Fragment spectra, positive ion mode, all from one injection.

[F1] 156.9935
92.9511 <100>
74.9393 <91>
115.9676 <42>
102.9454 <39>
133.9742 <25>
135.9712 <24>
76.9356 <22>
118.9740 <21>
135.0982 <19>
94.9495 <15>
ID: Likely inorganic or metal-containing ion. Observed at 378 s.

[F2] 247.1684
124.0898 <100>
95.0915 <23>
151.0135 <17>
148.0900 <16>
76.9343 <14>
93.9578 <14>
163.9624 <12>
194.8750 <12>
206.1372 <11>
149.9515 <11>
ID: Ion formula C12H19N6+; adduct and structure open. A better scan would help confirm this. Much of the strong signal is not assigned to this ion. Observed at 378 s.

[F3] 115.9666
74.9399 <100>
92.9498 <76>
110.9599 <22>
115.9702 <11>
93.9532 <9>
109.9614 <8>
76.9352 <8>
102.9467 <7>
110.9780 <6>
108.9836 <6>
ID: Likely inorganic or metal-containing ion. Observed at 381 s.

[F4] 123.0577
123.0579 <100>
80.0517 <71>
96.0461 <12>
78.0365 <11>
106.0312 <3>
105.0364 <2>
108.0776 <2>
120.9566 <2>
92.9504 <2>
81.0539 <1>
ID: Mass differences fit HCN to 96.0461, HNCO to 80.0517, CH3NO to 78.0365. By mass alone: 96.0461 C5H6NO+. Formula: undetermined. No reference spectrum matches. Observed at 385 s.

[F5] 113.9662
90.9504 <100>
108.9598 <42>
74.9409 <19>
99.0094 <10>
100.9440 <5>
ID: Likely inorganic or metal-containing ion. A better scan would help confirm this. Observed at 388 s.

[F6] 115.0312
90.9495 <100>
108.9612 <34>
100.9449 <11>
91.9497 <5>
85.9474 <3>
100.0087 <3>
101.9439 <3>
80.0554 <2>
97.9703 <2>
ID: Likely inorganic or metal-containing ion. Observed at 413 s.

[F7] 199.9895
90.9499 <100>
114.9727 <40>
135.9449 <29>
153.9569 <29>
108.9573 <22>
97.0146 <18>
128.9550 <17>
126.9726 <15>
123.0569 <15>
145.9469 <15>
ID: Likely inorganic or metal-containing ion. A better scan would help confirm this. Observed at 417 s.

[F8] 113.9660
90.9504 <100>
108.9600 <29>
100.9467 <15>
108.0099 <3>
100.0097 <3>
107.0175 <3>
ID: Likely inorganic or metal-containing ion. A better scan would help confirm this. Observed at 417 s.

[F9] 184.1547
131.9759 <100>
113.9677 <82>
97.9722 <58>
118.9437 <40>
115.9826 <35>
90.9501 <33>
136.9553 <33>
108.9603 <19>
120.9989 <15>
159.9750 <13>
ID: Likely inorganic or metal-containing ion. A better scan would help confirm this. Observed at 418 s.

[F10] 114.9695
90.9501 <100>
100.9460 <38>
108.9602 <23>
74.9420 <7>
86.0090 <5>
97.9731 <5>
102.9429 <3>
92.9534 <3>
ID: Likely inorganic or metal-containing ion. Observed at 421 s.

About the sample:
Species: Mus musculus
Mass spectrometer: maXis
Study design: Mice were infected with Trypanosoma cruzi strains and hearts were sampled during acute and chronic infection alongside uninfected age-matched controls. Hearts were divided into sections from base to apex and extracted with aqueous and organic solvents to map metabolite changes in Chagas disease.
Sample: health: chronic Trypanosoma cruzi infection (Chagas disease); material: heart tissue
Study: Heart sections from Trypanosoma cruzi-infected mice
